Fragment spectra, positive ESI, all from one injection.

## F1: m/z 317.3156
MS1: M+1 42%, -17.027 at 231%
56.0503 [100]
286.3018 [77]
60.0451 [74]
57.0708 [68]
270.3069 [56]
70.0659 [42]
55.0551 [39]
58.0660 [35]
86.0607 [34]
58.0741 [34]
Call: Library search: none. Formula: undetermined. Low-mass fragments fit 86.0607 C4H8NO+, 70.0659 C4H8N+, 60.0451 C2H6NO+, 56.0503 C3H6N+. RT 8.8 min. Collision energy 55.

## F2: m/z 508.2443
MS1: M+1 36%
179.0858 [100] (C14H11+)
178.0779 [45] (C14H10+•)
70.0659 [44] (C4H8N+)
180.0890 [13]
116.0709 [5] (C5H10NO2+)
86.0970 [5] (C5H12N+)
127.0868 [4] (C6H11N2O+)
114.0554 [3]
Call: [M+H]+ of C28H33N3O6; a weak lead is CC(C)CC(NC(=O)C1CCCN1C(=O)CNC(=O)OCC1c2ccccc2-c2ccccc21)C(=O)O or something close to it. Likely class: Polypeptides. RT 8.8 min. Collision energy 55.
Candidates for C28H33N3O6 [M+H]+, with the chance of each: 0.18 CC(C)CC(NC(=O)C1CCCN1C(=O)CNC(=O)OCC1c2ccccc2-c2ccccc21)C(=O)O | 0.05 CC(C)CC(NC(=O)CNC(=O)OCC1c2ccccc2-c2ccccc21)C(=O)N1CCCC1C(=O)O (in silico) | 0.77 none of these

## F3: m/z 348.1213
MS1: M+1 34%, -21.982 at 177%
179.0859 [100] (C14H11+)
178.0779 [56] (C14H10+•)
126.0552 [24] (C6H8NO2+)
108.0448 [19] (C6H6NO+)
180.0891 [10]
202.8957 [10]
88.0763 [6] (C4H10NO+)
299.3141 [4]
304.8617 [3]
304.8832 [3]
Call: C19H19NNaO4+; most likely C19H19NO4 as [M+Na]+. No structure assigned. Likely class: Fluorenes. RT 8.8 min. Collision energy 55.
Candidates for C19H19NO4 [M+Na]+, with the chance of each: 0.19 Fmoc-N-Me-Ala-OH, CC(C(=O)O)N(C)C(=O)OCC1c2ccccc2-c2ccccc21 | 0.10 Fmoc-Abu-OH, CCC(NC(=O)OCC1c2ccccc2-c2ccccc21)C(=O)O | 0.08 3-(9H-fluoren-9-ylmethoxycarbonylamino)butanoic acid, CC(CC(=O)O)NC(=O)OCC1c2ccccc2-c2ccccc21 | 0.08 Fmoc-GABA-OH, O=C(O)CCCNC(=O)OCC1c2ccccc2-c2ccccc21 | 0.06 COC(=O)C(C)NC(=O)OCC1c2ccccc2-c2ccccc21 | 0.49 none of these

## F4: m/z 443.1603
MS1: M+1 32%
179.0857 [100] (C14H11+)
178.0778 [49] (C14H10+•)
157.0762 [28] (C10H9N2+)
130.0654 [26] (C9H8N+)
165.0701 [23] (C13H9+)
158.0602 [17] (C10H8NO+)
180.0890 [7]
132.0446 [6] (C8H6NO+)
175.0868 [6] (C10H11N2O+)
203.0816 [3]
Call: C26H23N2O5+; most likely C26H22N2O5 as [M+H]+. No structure assigned. RT 8.8 min. Collision energy 55.
Candidates for C26H22N2O5 [M+H]+, with the chance of each: 0.46 O=C(NC(CC1C(=O)Nc2ccccc21)C(=O)O)OCC1c2ccccc2-c2ccccc21 | 0.06 O=C(O)C1CC2(O)c3ccccc3NC2N1C(=O)OCC1c2ccccc2-c2ccccc21 (in silico) | 0.48 none of these

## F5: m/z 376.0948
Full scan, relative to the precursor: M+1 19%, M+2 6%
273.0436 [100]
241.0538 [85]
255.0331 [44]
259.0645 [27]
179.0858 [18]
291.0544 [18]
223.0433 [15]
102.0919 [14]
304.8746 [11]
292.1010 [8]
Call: Ion formula C20H19KNO4+; adduct and structure open. This ion alone may not settle the call. RT 8.8 min. Collision energy 55.

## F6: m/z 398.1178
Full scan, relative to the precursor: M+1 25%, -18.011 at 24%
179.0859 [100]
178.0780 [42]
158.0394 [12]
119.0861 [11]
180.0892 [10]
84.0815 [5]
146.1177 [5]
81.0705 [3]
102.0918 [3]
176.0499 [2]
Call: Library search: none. Ranked ion formulas (unconfirmed): C20H20N3O4S+ (score 0.10, explains 86%). Low-mass fragments fit 119.0861 C9H11+, 84.0815 C5H10N+. RT 8.8 min. Collision energy 55.

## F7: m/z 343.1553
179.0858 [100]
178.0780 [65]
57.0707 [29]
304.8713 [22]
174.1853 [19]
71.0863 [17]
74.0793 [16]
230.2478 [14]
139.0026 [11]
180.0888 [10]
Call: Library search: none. Ranked ion formulas (unconfirmed): C21H19N4O+ (score 0.22, explains 50%). Low-mass fragments fit 71.0863 C5H11+, 57.0707 C4H9+. The spectrum may be mixed. RT 8.8 min. Collision energy 55.

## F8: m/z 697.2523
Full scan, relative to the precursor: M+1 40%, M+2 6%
179.0859 [100] (C14H11+)
178.0779 [54] (C14H10+•)
128.0559 [28]
70.0659 [23] (C4H8N+)
308.1131 [13]
180.0891 [13]
146.0665 [12]
143.0429 [7] (C3H8N2NaO3+)
306.1337 [6] (C14H21NNaO5+)
156.0507 [6] (C3H10NO6+)
Call: Ion formula probably C40H38N2NaO8+. RT 8.9 min. Collision energy 55.
Candidates for C20H19NO4 [2M+Na]+, with the chance of each: 0.30 Fmoc-Pro-OH, O=C(O)C1CCCN1C(=O)OCC1c2ccccc2-c2ccccc21 | 0.06 2-(9H-fluoren-9-ylmethoxycarbonylamino)pent-4-enoic acid, C=CCC(NC(=O)OCC1c2ccccc2-c2ccccc21)C(=O)O | 0.04 C=CCN(CC(=O)O)C(=O)OCC1c2ccccc2-c2ccccc21 | 0.60 none of these

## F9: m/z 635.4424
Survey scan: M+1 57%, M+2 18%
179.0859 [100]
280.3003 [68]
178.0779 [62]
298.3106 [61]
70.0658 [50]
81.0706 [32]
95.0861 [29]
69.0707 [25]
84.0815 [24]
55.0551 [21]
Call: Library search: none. Formula: undetermined. Low-mass fragments fit 95.0861 C7H11+, 84.0815 C5H10N+, 81.0706 C6H9+, 70.0658 C4H8N+, 69.0707 C5H9+. RT 8.9 min. Collision energy 55.

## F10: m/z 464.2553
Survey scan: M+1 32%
179.0859 [100] (C14H11+)
178.0779 [53] (C14H10+•)
180.0892 [21]
86.0971 [10] (C5H12N+)
84.0814 [8] (C5H10N+)
141.1024 [7] (C7H13N2O+)
113.1077 [5] (C6H13N2+)
225.1598 [4]
110.0717 [4] (C5H8N3+)
273.0440 [3]
Call: Ion formula probably C27H34N3O4+. RT 8.9 min. Collision energy 55.

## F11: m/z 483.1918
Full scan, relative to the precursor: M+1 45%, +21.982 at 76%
179.0858 [100] (C14H11+)
178.0779 [56] (C14H10+•)
70.0659 [9] (C4H8N+)
180.0890 [8]
136.0759 [7] (C8H10NO+)
107.0496 [5] (C7H7O+)
144.0810 [2]
176.0386 [2]
154.0738 [2]
155.0816 [2]
Call: Ion formula probably C29H27N2O5+. RT 8.9 min. Collision energy 55.

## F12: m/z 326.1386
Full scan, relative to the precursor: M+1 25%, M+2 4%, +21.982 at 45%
179.0858 [100] (C14H11+)
178.0779 [58] (C14H10+•)
98.9847 [13]
304.8719 [13]
180.0895 [10]
310.3103 [8]
86.0608 [7] (C4H8NO+)
84.0815 [4] (C5H10N+)
81.0707 [4]
202.1083 [3]
Call: Ion formula probably C19H20NO4+. Likely class: Fluorenes. RT 8.9 min. Collision energy 55.

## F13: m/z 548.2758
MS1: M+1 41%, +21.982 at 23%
179.0859 [100] (C14H11+)
70.0659 [46] (C4H8N+)
178.0780 [40] (C14H10+•)
180.0892 [12]
116.0710 [6] (C5H10NO2+)
114.0554 [5] (C5H8NO2+)
202.9810 [5]
130.0866 [3]
273.0441 [3]
213.1239 [3]
Call: Ion formula probably C31H38N3O6+. RT 8.9 min. Collision energy 55.

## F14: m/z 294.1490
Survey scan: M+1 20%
179.0858 [100] (C14H11+)
178.0779 [46] (C14H10+•)
70.0659 [20] (C4H8N+)
72.0452 [13] (C3H6NO+)
100.0762 [12] (C5H10NO+)
180.0890 [8]
116.0710 [4]
Call: Tentatively 9H-fluoren-9-ylmethyl pyrrolidine-2-carboxylate, O=C(OCC1c2ccccc2-c2ccccc21)C1CCCN1 (C19H19NO2, [M+H]+). RT 9.0 min. Collision energy 55.
Candidates for C19H19NO2 [M+H]+, with the chance of each: 0.51 9H-fluoren-9-ylmethyl pyrrolidine-2-carboxylate, O=C(OCC1c2ccccc2-c2ccccc21)C1CCCN1 | 0.49 none of these

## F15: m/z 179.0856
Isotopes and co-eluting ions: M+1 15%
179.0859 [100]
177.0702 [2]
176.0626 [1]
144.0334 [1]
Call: Ion formula C14H11+; adduct and structure open. May be an in-source fragment. RT 9.0 min. Collision energy 55.

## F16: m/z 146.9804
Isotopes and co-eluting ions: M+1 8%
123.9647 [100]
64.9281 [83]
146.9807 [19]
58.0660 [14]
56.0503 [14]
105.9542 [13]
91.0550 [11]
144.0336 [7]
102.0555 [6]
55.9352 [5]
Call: Reads as inorganic or metal-containing ion. RT 9.0 min. Collision energy 55.

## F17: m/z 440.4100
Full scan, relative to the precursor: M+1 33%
283.2634 [100]
102.0919 [63] (C5H12NO+)
179.0862 [29]
85.0655 [27] (C5H9O+)
62.0609 [25] (C2H8NO+)
165.0702 [23]
57.0707 [22] (C4H9+)
84.0815 [20] (C5H10N+)
178.0780 [16]
81.0706 [16] (C6H9+)
Call: C27H54NO3+; most likely C27H53NO3 as [M+H]+. No structure assigned. RT 9.0 min. Collision energy 55.

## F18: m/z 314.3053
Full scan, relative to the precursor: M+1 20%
57.0707 [100] (C4H9+)
178.0778 [50]
71.0863 [45] (C5H11+)
179.0858 [44]
90.0556 [42] (C3H8NO2+)
284.2950 [37]
56.0504 [37] (C3H6N+)
69.0706 [22] (C5H9+)
60.0452 [22] (C2H6NO+)
55.0551 [21] (C4H7+)
Call: C19H40NO2+; most likely C19H39NO2 as [M+H]+. No structure assigned. RT 9.1 min. Collision energy 55.

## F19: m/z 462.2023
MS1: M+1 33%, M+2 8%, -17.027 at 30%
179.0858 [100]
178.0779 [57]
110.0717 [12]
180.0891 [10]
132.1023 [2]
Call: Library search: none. Ranked ion formulas (unconfirmed): C18H32N5O7S+ (score 0.18, explains 95%). Low-mass fragments fit 110.0717 C5H8N3+. RT 9.1 min. Collision energy 55.

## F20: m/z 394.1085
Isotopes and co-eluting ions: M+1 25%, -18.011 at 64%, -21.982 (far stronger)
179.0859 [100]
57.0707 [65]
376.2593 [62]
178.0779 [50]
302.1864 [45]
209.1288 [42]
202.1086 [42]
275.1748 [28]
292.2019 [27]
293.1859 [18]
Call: Ion formula C20H21NNaO4S+; adduct and structure open. This ion alone may not settle the call. RT 9.1 min. Collision energy 55.

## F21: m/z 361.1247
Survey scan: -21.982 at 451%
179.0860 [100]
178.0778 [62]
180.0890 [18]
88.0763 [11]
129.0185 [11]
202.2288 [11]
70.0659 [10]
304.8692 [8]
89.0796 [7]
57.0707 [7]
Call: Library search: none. Formula: undetermined. Low-mass fragments fit 88.0763 C4H10NO+, 70.0659 C4H8N+. RT 9.1 min. Collision energy 55.

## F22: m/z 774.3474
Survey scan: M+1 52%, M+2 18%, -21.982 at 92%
179.0859 [100] (C14H11+)
178.0779 [68] (C14H10+•)
342.1428 [47] (C13H20N5O6+)
195.0742 [44]
296.1374 [41]
417.1423 [22] (C19H21N4O7+)
180.0890 [18]
439.1954 [17]
368.1220 [15] (C14H18N5O7+)
149.0687 [12] (C6H10N2NaO+)
Call: C42H49N5NaO8+; most likely C42H49N5O8 as [M+Na]+. No structure assigned. RT 9.1 min. Collision energy 55.

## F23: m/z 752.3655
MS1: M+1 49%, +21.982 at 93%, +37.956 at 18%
70.0659 [100] (C4H8N+)
179.0857 [26] (C14H11+)
178.0779 [8]
229.1549 [3]
180.0890 [3]
120.0811 [2]
Call: Ion formula probably C42H50N5O8+. This ion alone may not settle the call. RT 9.1 min. Collision energy 55.

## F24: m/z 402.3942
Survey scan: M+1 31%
340.3576 [100]
88.0763 [75] (C4H10NO+)
70.0659 [50] (C4H8N+)
102.0918 [41] (C5H12NO+)
179.0859 [24]
57.0707 [21] (C4H9+)
402.3943 [15] (C24H52NO3+ precursor)
71.0863 [13] (C5H11+)
178.0779 [13]
341.3612 [9]
Call: Ion formula C24H52NO3+; adduct and structure open. Likely class: Organonitrogen compounds. RT 9.1 min. Collision energy 55.

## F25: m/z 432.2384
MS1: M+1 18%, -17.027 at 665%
179.0861 [100] (C14H11+)
178.0779 [47] (C14H10+•)
119.0859 [42] (C9H11+)
180.0891 [34]
107.0860 [23] (C8H11+)
94.0657 [11]
202.0913 [11]
146.0602 [10]
133.0650 [10] (C9H9O+)
135.0807 [9] (C9H11O+)
Call: Ion formula probably C24H34NO6+. RT 9.1 min. Collision energy 55.

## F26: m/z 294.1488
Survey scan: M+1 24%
179.0858 [100] (C14H11+)
178.0779 [48] (C14H10+•)
70.0659 [20] (C4H8N+)
100.0763 [10] (C5H10NO+)
72.0452 [10] (C3H6NO+)
180.0891 [9]
133.0650 [8] (C9H9O+)
165.0702 [6] (C13H9+)
116.0711 [5] (C5H10NO2+)
105.0705 [2]
Call: Tentatively 9H-fluoren-9-ylmethyl pyrrolidine-2-carboxylate, O=C(OCC1c2ccccc2-c2ccccc21)C1CCCN1 (C19H19NO2, [M+H]+). RT 9.1 min. Collision energy 55.
Candidates for C19H19NO2 [M+H]+, with the chance of each: 0.50 9H-fluoren-9-ylmethyl pyrrolidine-2-carboxylate, O=C(OCC1c2ccccc2-c2ccccc21)C1CCCN1 | 0.50 none of these

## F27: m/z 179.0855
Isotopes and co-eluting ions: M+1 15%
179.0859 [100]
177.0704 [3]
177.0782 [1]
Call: Ion formula C14H11+; adduct and structure open. May be an in-source fragment. RT 9.2 min. Collision energy 55.

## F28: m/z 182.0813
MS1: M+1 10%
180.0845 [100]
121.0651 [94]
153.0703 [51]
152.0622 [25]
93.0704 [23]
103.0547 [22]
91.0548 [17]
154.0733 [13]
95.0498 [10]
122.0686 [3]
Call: Ion formula C9H12NO3+; adduct and structure open. RT 9.3 min. Collision energy 55.

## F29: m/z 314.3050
57.0707 [100] (C4H9+)
81.0706 [75] (C6H9+)
56.0504 [64] (C3H6N+)
95.0861 [55] (C7H11+)
284.2957 [54] (C18H38NO+ (loss of CH2O))
55.0551 [52] (C4H7+)
60.0453 [47] (C2H6NO+)
268.3000 [42]
67.0550 [41] (C5H7+)
85.1019 [35] (C6H13+)
Call: Ion formula probably C19H40NO2+. RT 9.3 min. Collision energy 55.

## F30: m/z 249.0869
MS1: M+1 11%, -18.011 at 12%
146.0602 [100] (C9H8NO+)
118.0655 [55] (C8H8N+)
132.0811 [48] (C9H10N+)
159.0919 [35] (C10H11N2+ (loss of C2H2O4))
188.0709 [28] (C11H10NO2+ (loss of CH3NO2))
144.0811 [25] (C10H10N+)
170.0601 [24] (C11H8NO+ (loss of CH5NO3))
130.0654 [22] (C9H8N+)
142.0654 [13] (C10H8N+)
179.0859 [13]
Call: Tentatively 2-(carboxyamino)-3-(1H-indol-3-yl)propanoic acid, O=C(O)NC(Cc1c[nH]c2ccccc12)C(=O)O (C12H12N2O4, [M+H]+). Likely class: Carboxylic acids and derivatives. RT 9.3 min. Collision energy 55.
Candidates for C12H12N2O4 [M+H]+, with the chance of each: 0.64 2-(carboxyamino)-3-(1H-indol-3-yl)propanoic acid, O=C(O)NC(Cc1c[nH]c2ccccc12)C(=O)O | 0.03 3-(2-amino-2-carboxyethyl)indole-1-carboxylic acid, NC(Cc1cn(C(=O)O)c2ccccc12)C(=O)O | 0.33 none of these

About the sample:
Sample origin: Bacteroides fragilis
Mass spectrometer: Thermo Q-Exactive HF
Preparation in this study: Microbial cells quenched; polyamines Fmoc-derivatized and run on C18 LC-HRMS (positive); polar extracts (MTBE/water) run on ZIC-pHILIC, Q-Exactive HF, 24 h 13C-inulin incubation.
Material: microbial cells
Strain: ATCC 25285
Treatment: 13C-labelled inulin tracer
Time: 24 h
Method: Fmoc-derivatization-LC-HRMS
Project: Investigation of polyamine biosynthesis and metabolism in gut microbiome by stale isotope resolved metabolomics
